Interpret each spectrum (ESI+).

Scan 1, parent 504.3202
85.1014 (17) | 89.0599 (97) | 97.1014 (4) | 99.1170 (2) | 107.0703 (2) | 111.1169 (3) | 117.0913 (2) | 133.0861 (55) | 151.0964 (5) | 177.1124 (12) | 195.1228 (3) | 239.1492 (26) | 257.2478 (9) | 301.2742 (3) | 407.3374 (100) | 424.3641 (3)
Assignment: Likely C12-alkyl-5-ethoxy-sulfate, CCCCCCCCCCCCOCCOCCOCCOCCOCCOS(=O)(=O)O or a close isomer (C22H46O9S, [M+NH4]+). Likely class: Organic sulfuric acids and derivatives. Confidence 0.74. RT = 8.7 min.
Assigned peaks: 85.1014 = C6H13+; 89.0599 = C4H9O2+; 133.0861 = C6H13O3+; 151.0964 = C6H15O4+; 177.1124 = C8H17O4+; 239.1492 = C10H23O6+; 257.2478 = C16H33O2+; 407.3374 = C22H47O6+
Ranked candidates for C22H46O9S [M+NH4]+: C12-alkyl-5-ethoxy-sulfate, CCCCCCCCCCCCOCCOCCOCCOCCOCCOS(=O)(=O)O 0.74; not listed 0.26

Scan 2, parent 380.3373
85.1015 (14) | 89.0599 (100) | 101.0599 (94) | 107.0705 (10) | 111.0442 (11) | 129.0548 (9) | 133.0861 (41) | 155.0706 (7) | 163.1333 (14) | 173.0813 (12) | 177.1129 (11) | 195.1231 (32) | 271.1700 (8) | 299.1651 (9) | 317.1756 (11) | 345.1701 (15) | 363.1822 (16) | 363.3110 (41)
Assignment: Likely 3,6,9,12-Tetraoxatetracosan-1-ol, CCCCCCCCCCCCOCCOCCOCCOCCO or a close isomer (C20H42O5, [M+NH4]+). Likely class: Organooxygen compounds. Confidence 0.83. RT = 8.6 min.
Assigned peaks: 85.1015 = C6H13+; 101.0599 = C5H9O2+; 107.0705 = C4H11O3+; 111.0442 = C6H7O2+; 129.0548 = C6H9O3+; 163.1333 = C8H19O3+; 195.1231 = C8H19O5+; 363.3110 = C20H43O5+
Ranked candidates for C20H42O5 [M+NH4]+: 3,6,9,12-Tetraoxatetracosan-1-ol, CCCCCCCCCCCCOCCOCCOCCOCCO 0.34; not listed 0.66

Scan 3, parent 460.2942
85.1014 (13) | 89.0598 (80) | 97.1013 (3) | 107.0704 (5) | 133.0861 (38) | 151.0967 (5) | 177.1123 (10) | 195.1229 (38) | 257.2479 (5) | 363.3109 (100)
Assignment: Likely CCCCCCCCCCCCOCCOCCOCCOCCOS(=O)(=O)O or a close isomer (C20H42O8S, [M+NH4]+). Likely class: Organic sulfuric acids and derivatives. Confidence 0.75. RT = 8.8 min.
Assigned peaks: 85.1014 = C6H13+; 89.0598 = C4H9O2+; 107.0704 = C4H11O3+; 133.0861 = C6H13O3+; 151.0967 = C6H15O4+; 177.1123 = C8H17O4+; 195.1229 = C8H19O5+; 257.2479 = C16H33O2+; 363.3109 = C20H43O5+
Ranked candidates for C20H42O8S [M+NH4]+: CCCCCCCCCCCCOCCOCCOCCOCCOS(=O)(=O)O 0.75; not listed 0.25

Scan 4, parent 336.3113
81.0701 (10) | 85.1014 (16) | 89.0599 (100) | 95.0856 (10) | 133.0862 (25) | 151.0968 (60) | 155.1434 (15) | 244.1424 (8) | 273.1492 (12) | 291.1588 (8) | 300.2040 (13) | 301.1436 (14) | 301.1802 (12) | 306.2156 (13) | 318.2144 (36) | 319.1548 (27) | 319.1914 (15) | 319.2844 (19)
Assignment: Likely Triethylene Glycol Monododecyl Ether, CCCCCCCCCCCCOCCOCCOCCO or a close isomer (C18H38O4, [M+NH4]+). Likely class: Organooxygen compounds. Confidence 0.84. RT = 8.2 min.
Assigned peaks: 81.0701 = C6H9+; 85.1014 = C6H13+; 95.0856 = C7H11+; 151.0968 = C6H15O4+; 155.1434 = C10H19O+; 319.2844 = C18H39O4+
Ranked candidates for C18H38O4 [M+NH4]+: Triethylene Glycol Monododecyl Ether, CCCCCCCCCCCCOCCOCCOCCO 0.27; not listed 0.73

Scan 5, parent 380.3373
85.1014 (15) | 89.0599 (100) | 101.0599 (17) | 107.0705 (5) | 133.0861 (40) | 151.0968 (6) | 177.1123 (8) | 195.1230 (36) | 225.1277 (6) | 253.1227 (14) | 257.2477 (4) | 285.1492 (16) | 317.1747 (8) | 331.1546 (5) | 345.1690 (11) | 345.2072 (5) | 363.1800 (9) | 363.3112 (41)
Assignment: Likely 3,6,9,12-Tetraoxatetracosan-1-ol, CCCCCCCCCCCCOCCOCCOCCOCCO or a close isomer (C20H42O5, [M+NH4]+). Likely class: Organooxygen compounds. Confidence 0.86. RT = 8.7 min.
Assigned peaks: 85.1014 = C6H13+; 101.0599 = C5H9O2+; 107.0705 = C4H11O3+; 151.0968 = C6H15O4+; 195.1230 = C8H19O5+; 363.3112 = C20H43O5+
Ranked candidates for C20H42O5 [M+NH4]+: 3,6,9,12-Tetraoxatetracosan-1-ol, CCCCCCCCCCCCOCCOCCOCCOCCO 0.36; not listed 0.64

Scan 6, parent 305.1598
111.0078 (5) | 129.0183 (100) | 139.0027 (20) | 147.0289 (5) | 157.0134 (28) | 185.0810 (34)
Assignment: Tentatively 5-butoxy-3-butoxycarbonyl-3-hydroxy-5-oxopentanoic acid, CCCCOC(=O)CC(O)(CC(=O)O)C(=O)OCCCC or a related isomer (C14H24O7, [M+H]+). Likely class: Carboxylic acids and derivatives. Confidence 0.52. RT = 8.8 min.
Assigned peaks: 111.0078 = C5H3O3+; 129.0183 = C5H5O4+; 147.0289 = C5H7O5+; 157.0134 = C6H5O5+; 185.0810 = C9H13O4+
Ranked candidates for C14H24O7 [M+H]+: 5-butoxy-3-butoxycarbonyl-3-hydroxy-5-oxopentanoic acid, CCCCOC(=O)CC(O)(CC(=O)O)C(=O)OCCCC 0.31; 1,3-Dibutyl citrate, CCCCOC(=O)CC(O)(CC(=O)OCCCC)C(=O)O 0.22; CCCCOC(=O)CC(O)(CC(=O)OCC)C(=O)OCC 0.03; not listed 0.44

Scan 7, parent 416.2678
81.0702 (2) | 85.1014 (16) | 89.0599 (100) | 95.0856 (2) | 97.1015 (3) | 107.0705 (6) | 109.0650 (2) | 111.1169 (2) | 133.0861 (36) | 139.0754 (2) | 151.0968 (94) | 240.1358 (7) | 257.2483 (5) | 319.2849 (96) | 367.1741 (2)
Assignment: Tentatively 2-[2-(2-dodecoxyethoxy)ethoxy]ethyl hydrogen sulfate, CCCCCCCCCCCCOCCOCCOCCOS(=O)(=O)O or a related isomer (C18H38O7S, [M+NH4]+). Likely class: Organic sulfuric acids and derivatives. Confidence 0.52. RT = 8.3 min.
Assigned peaks: 85.1014 = C6H13+; 89.0599 = C4H9O2+; 107.0705 = C4H11O3+; 133.0861 = C6H13O3+; 151.0968 = C6H15O4+; 257.2483 = C16H33O2+; 319.2849 = C18H39O4+
Ranked candidates for C18H38O7S [M+NH4]+: 2-[2-(2-dodecoxyethoxy)ethoxy]ethyl hydrogen sulfate, CCCCCCCCCCCCOCCOCCOCCOS(=O)(=O)O 0.47; not listed 0.53

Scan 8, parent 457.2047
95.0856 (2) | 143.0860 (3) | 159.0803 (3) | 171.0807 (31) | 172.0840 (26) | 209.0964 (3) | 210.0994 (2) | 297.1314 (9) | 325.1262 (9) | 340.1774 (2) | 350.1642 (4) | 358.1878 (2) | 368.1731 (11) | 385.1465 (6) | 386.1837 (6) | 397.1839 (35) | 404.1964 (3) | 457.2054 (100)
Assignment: Tentative composition C20H34NaO10+. Confidence 0.57. RT = 8.6 min.
Assigned peaks: 95.0856 = C7H11+; 143.0860 = C11H11+; 159.0803 = C11H11O+; 171.0807 = C12H11O+; 209.0964 = C15H13O+; 297.1314 = C13H22NaO6+; 325.1262 = C14H22NaO7+; 385.1465 = C16H26NaO9+; 397.1839 = C18H30NaO8+; 457.2054 = precursor

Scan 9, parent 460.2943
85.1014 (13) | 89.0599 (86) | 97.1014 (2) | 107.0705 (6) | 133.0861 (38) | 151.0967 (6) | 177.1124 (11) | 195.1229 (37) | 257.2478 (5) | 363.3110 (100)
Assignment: Likely CCCCCCCCCCCCOCCOCCOCCOCCOS(=O)(=O)O or a close isomer (C20H42O8S, [M+NH4]+). Likely class: Organic sulfuric acids and derivatives. Confidence 0.75. RT = 8.4 min.
Assigned peaks: 85.1014 = C6H13+; 89.0599 = C4H9O2+; 107.0705 = C4H11O3+; 133.0861 = C6H13O3+; 151.0967 = C6H15O4+; 177.1124 = C8H17O4+; 195.1229 = C8H19O5+; 257.2478 = C16H33O2+; 363.3110 = C20H43O5+
Ranked candidates for C20H42O8S [M+NH4]+: CCCCCCCCCCCCOCCOCCOCCOCCOS(=O)(=O)O 0.75; not listed 0.25

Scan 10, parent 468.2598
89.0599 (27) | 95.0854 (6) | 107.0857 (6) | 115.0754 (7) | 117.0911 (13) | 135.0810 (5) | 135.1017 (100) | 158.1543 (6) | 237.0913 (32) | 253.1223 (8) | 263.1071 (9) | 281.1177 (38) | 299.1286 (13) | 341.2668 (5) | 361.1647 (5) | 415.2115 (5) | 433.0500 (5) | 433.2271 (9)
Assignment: C24H38NO8+; most likely C24H34O8 as [M+NH4]+. No structure assigned. This scan alone may not settle the call. Confidence 0.91. RT = 8.2 min.
Assigned peaks: 89.0599 = C4H9O2+; 95.0854 = C7H11+; 107.0857 = C8H11+; 115.0754 = C6H11O2+; 117.0911 = C6H13O2+; 135.0810 = C9H11O+; 135.1017 = C6H15O3+; 158.1543 = C9H20NO+; 237.0913 = C16H13O2+; 253.1223 = C17H17O2+; 415.2115 = C24H31O6+

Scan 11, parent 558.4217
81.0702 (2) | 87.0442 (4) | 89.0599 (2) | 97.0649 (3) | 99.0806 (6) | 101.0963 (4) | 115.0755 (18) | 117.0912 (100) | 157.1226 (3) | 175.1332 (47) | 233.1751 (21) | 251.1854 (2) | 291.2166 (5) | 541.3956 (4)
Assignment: [M+NH4]+ of C27H56O10; best candidate, uncertain: PPG (9), CC(O)COC(C)COC(C)COC(C)COC(C)COC(C)COC(C)COC(C)COC(C)CO. Likely class: Organooxygen compounds. Confidence 0.67. RT = 8.7 min.
Assigned peaks: 99.0806 = C6H11O+; 101.0963 = C6H13O+; 115.0755 = C6H11O2+; 117.0912 = C6H13O2+; 175.1332 = C9H19O3+; 233.1751 = C12H25O4+; 291.2166 = C15H31O5+
Ranked candidates for C27H56O10 [M+NH4]+: PPG (9), CC(O)COC(C)COC(C)COC(C)COC(C)COC(C)COC(C)COC(C)COC(C)CO 0.67; not listed 0.33

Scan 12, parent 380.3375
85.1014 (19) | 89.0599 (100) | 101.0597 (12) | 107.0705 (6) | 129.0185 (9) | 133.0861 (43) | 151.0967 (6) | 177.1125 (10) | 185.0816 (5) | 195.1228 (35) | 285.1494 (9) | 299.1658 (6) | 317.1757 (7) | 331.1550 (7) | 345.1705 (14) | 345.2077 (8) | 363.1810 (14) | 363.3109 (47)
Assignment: Likely 3,6,9,12-Tetraoxatetracosan-1-ol, CCCCCCCCCCCCOCCOCCOCCOCCO or a close isomer (C20H42O5, [M+NH4]+). Likely class: Organooxygen compounds. Confidence 0.86. RT = 8.8 min.
Assigned peaks: 85.1014 = C6H13+; 101.0597 = C5H9O2+; 107.0705 = C4H11O3+; 151.0967 = C6H15O4+; 195.1228 = C8H19O5+; 363.3109 = C20H43O5+
Ranked candidates for C20H42O5 [M+NH4]+: 3,6,9,12-Tetraoxatetracosan-1-ol, CCCCCCCCCCCCOCCOCCOCCOCCO 0.36; not listed 0.64

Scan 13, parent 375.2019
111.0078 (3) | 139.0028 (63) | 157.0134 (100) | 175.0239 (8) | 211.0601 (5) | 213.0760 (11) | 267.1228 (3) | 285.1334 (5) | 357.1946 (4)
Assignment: C18H31O8+; most likely C18H30O8 as [M+H]+. No structure assigned. Likely class: Carboxylic acids and derivatives. Confidence 0.89. RT = 8.5 min.
Assigned peaks: 157.0134 = C6H5O5+; 175.0239 = C6H7O6+; 213.0760 = C10H13O5+; 285.1334 = C14H21O6+

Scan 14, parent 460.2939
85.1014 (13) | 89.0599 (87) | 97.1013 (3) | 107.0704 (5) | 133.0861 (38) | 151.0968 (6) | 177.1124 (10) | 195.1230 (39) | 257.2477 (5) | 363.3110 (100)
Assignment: Likely CCCCCCCCCCCCOCCOCCOCCOCCOS(=O)(=O)O or a close isomer (C20H42O8S, [M+NH4]+). Likely class: Organic sulfuric acids and derivatives. Confidence 0.75. RT = 8.6 min.
Assigned peaks: 85.1014 = C6H13+; 89.0599 = C4H9O2+; 107.0704 = C4H11O3+; 133.0861 = C6H13O3+; 151.0968 = C6H15O4+; 177.1124 = C8H17O4+; 195.1230 = C8H19O5+; 257.2477 = C16H33O2+; 363.3110 = C20H43O5+
Ranked candidates for C20H42O8S [M+NH4]+: CCCCCCCCCCCCOCCOCCOCCOCCOS(=O)(=O)O 0.75; not listed 0.25

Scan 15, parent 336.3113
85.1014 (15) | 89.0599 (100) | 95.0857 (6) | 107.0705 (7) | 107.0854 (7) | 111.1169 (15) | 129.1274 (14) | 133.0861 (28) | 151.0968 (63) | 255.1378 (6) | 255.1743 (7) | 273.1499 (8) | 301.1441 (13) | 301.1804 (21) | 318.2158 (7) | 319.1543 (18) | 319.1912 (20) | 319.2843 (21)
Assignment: Tentatively Triethylene Glycol Monododecyl Ether, CCCCCCCCCCCCOCCOCCOCCO or a related isomer (C18H38O4, [M+NH4]+). Likely class: Organooxygen compounds. Confidence 0.65. RT = 8.3 min.
Assigned peaks: 85.1014 = C6H13+; 95.0857 = C7H11+; 107.0705 = C4H11O3+; 107.0854 = C8H11+; 111.1169 = C8H15+; 129.1274 = C8H17O+; 151.0968 = C6H15O4+; 319.2843 = C18H39O4+
Ranked candidates for C18H38O4 [M+NH4]+: Triethylene Glycol Monododecyl Ether, CCCCCCCCCCCCOCCOCCOCCO 0.43; not listed 0.57

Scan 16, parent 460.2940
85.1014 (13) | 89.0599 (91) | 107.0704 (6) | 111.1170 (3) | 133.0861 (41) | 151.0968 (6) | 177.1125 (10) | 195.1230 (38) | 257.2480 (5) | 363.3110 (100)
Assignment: Likely CCCCCCCCCCCCOCCOCCOCCOCCOS(=O)(=O)O or a close isomer (C20H42O8S, [M+NH4]+). Likely class: Organic sulfuric acids and derivatives. Confidence 0.75. RT = 8.3 min.
Assigned peaks: 85.1014 = C6H13+; 89.0599 = C4H9O2+; 107.0704 = C4H11O3+; 133.0861 = C6H13O3+; 151.0968 = C6H15O4+; 177.1125 = C8H17O4+; 195.1230 = C8H19O5+; 257.2480 = C16H33O2+; 363.3110 = C20H43O5+
Ranked candidates for C20H42O8S [M+NH4]+: CCCCCCCCCCCCOCCOCCOCCOCCOS(=O)(=O)O 0.75; not listed 0.25

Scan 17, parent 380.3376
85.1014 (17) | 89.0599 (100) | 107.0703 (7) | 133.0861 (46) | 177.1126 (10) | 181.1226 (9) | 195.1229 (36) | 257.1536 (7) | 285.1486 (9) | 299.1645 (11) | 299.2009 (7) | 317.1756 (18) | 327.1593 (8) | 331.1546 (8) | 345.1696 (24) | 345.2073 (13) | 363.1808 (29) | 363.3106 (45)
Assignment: Likely 3,6,9,12-Tetraoxatetracosan-1-ol, CCCCCCCCCCCCOCCOCCOCCOCCO or a close isomer (C20H42O5, [M+NH4]+). Likely class: Organooxygen compounds. Confidence 0.80. RT = 8.4 min.
Assigned peaks: 85.1014 = C6H13+; 107.0703 = C4H11O3+; 181.1226 = C11H17O2+; 195.1229 = C8H19O5+; 363.3106 = C20H43O5+
Ranked candidates for C20H42O5 [M+NH4]+: 3,6,9,12-Tetraoxatetracosan-1-ol, CCCCCCCCCCCCOCCOCCOCCOCCO 0.80; not listed 0.20

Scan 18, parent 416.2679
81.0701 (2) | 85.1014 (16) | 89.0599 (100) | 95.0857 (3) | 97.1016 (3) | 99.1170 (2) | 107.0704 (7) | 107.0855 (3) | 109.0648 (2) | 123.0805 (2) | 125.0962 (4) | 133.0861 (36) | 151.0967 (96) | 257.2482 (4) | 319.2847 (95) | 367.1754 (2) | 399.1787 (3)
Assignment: Tentatively 2-[2-(2-dodecoxyethoxy)ethoxy]ethyl hydrogen sulfate, CCCCCCCCCCCCOCCOCCOCCOS(=O)(=O)O or a related isomer (C18H38O7S, [M+NH4]+). Likely class: Organic sulfuric acids and derivatives. Confidence 0.52. RT = 8.2 min.
Assigned peaks: 85.1014 = C6H13+; 89.0599 = C4H9O2+; 107.0704 = C4H11O3+; 133.0861 = C6H13O3+; 151.0967 = C6H15O4+; 257.2482 = C16H33O2+; 319.2847 = C18H39O4+
Ranked candidates for C18H38O7S [M+NH4]+: 2-[2-(2-dodecoxyethoxy)ethoxy]ethyl hydrogen sulfate, CCCCCCCCCCCCOCCOCCOCCOS(=O)(=O)O 0.47; not listed 0.53

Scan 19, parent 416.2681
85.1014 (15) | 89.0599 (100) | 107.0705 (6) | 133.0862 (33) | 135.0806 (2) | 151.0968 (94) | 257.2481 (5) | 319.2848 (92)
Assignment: Tentatively 2-[2-(2-dodecoxyethoxy)ethoxy]ethyl hydrogen sulfate, CCCCCCCCCCCCOCCOCCOCCOS(=O)(=O)O or a related isomer (C18H38O7S, [M+NH4]+). Likely class: Organic sulfuric acids and derivatives. Confidence 0.52. RT = 8.1 min.
Assigned peaks: 85.1014 = C6H13+; 89.0599 = C4H9O2+; 107.0705 = C4H11O3+; 133.0862 = C6H13O3+; 151.0968 = C6H15O4+; 257.2481 = C16H33O2+; 319.2848 = C18H39O4+
Ranked candidates for C18H38O7S [M+NH4]+: 2-[2-(2-dodecoxyethoxy)ethoxy]ethyl hydrogen sulfate, CCCCCCCCCCCCOCCOCCOCCOS(=O)(=O)O 0.48; not listed 0.52

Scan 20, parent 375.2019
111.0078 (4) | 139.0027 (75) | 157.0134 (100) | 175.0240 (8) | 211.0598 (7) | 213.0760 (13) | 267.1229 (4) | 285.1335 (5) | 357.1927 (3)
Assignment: C18H31O8+; most likely C18H30O8 as [M+H]+. No structure assigned. Likely class: Carboxylic acids and derivatives. Confidence 0.89. RT = 8.4 min.
Assigned peaks: 111.0078 = C5H3O3+; 157.0134 = C6H5O5+; 175.0240 = C6H7O6+; 213.0760 = C10H13O5+; 285.1335 = C14H21O6+

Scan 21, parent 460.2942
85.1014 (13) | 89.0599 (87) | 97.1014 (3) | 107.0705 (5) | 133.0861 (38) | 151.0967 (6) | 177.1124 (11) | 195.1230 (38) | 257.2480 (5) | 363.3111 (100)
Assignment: Likely CCCCCCCCCCCCOCCOCCOCCOCCOS(=O)(=O)O or a close isomer (C20H42O8S, [M+NH4]+). Likely class: Organic sulfuric acids and derivatives. Confidence 0.75. RT = 8.7 min.
Assigned peaks: 85.1014 = C6H13+; 89.0599 = C4H9O2+; 107.0705 = C4H11O3+; 133.0861 = C6H13O3+; 151.0967 = C6H15O4+; 177.1124 = C8H17O4+; 195.1230 = C8H19O5+; 257.2480 = C16H33O2+; 363.3111 = C20H43O5+
Ranked candidates for C20H42O8S [M+NH4]+: CCCCCCCCCCCCOCCOCCOCCOCCOS(=O)(=O)O 0.75; not listed 0.25

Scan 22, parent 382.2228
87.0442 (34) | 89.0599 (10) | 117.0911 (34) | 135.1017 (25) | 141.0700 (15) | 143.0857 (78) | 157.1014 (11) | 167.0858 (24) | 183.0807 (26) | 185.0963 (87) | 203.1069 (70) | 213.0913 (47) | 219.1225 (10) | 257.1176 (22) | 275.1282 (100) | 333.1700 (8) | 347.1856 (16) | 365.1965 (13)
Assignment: C20H32NO6+; most likely C20H28O6 as [M+NH4]+. No structure assigned. Confidence 0.96. RT = 8.4 min.
Assigned peaks: 87.0442 = C4H7O2+; 89.0599 = C4H9O2+; 117.0911 = C6H13O2+; 135.1017 = C6H15O3+; 141.0700 = C11H9+; 143.0857 = C11H11+; 157.1014 = C12H13+; 167.0858 = C13H11+; 183.0807 = C13H11O+; 185.0963 = C13H13O+; 203.1069 = C13H15O2+; 219.1225 = C10H19O5+; 333.1700 = C19H25O5+; 347.1856 = C20H27O5+; 365.1965 = C20H29O6+

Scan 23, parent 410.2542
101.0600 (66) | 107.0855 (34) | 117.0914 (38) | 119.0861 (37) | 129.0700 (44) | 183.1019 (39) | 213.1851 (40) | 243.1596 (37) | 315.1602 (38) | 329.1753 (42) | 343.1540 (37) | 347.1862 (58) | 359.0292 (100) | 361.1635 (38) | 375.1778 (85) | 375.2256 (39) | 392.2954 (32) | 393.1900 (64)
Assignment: Tentative composition C22H36NO6+. Confidence 0.81. RT = 8.6 min.
Assigned peaks: 101.0600 = C5H9O2+; 107.0855 = C8H11+; 117.0914 = C6H13O2+; 119.0861 = C9H11+; 129.0700 = C10H9+; 183.1019 = C10H15O3+; 213.1851 = C13H25O2+; 243.1596 = C13H23O4+; 315.1602 = C19H23O4+; 329.1753 = C20H25O4+; 347.1862 = C20H27O5+

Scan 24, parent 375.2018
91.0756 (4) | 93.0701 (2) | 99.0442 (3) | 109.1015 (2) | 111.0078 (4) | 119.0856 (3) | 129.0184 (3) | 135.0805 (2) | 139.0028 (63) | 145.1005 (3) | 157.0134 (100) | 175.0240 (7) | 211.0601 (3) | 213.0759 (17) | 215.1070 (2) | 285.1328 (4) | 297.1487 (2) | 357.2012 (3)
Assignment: C18H31O8+; most likely C18H30O8 as [M+H]+. No structure assigned. Likely class: Carboxylic acids and derivatives. Confidence 0.87. RT = 8.3 min.
Assigned peaks: 157.0134 = C6H5O5+; 175.0240 = C6H7O6+; 213.0759 = C10H13O5+; 285.1328 = C14H21O6+

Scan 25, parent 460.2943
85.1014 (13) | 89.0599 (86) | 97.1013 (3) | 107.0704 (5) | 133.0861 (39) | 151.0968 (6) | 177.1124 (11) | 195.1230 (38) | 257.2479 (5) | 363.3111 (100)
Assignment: Likely CCCCCCCCCCCCOCCOCCOCCOCCOS(=O)(=O)O or a close isomer (C20H42O8S, [M+NH4]+). Likely class: Organic sulfuric acids and derivatives. Confidence 0.75. RT = 8.5 min.
Assigned peaks: 85.1014 = C6H13+; 89.0599 = C4H9O2+; 107.0704 = C4H11O3+; 133.0861 = C6H13O3+; 151.0968 = C6H15O4+; 177.1124 = C8H17O4+; 195.1230 = C8H19O5+; 257.2479 = C16H33O2+; 363.3111 = C20H43O5+
Ranked candidates for C20H42O8S [M+NH4]+: CCCCCCCCCCCCOCCOCCOCCOCCOS(=O)(=O)O 0.75; not listed 0.25

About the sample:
Source given for the study: environmental samples
Mass spectrometer: Q Exactive
Study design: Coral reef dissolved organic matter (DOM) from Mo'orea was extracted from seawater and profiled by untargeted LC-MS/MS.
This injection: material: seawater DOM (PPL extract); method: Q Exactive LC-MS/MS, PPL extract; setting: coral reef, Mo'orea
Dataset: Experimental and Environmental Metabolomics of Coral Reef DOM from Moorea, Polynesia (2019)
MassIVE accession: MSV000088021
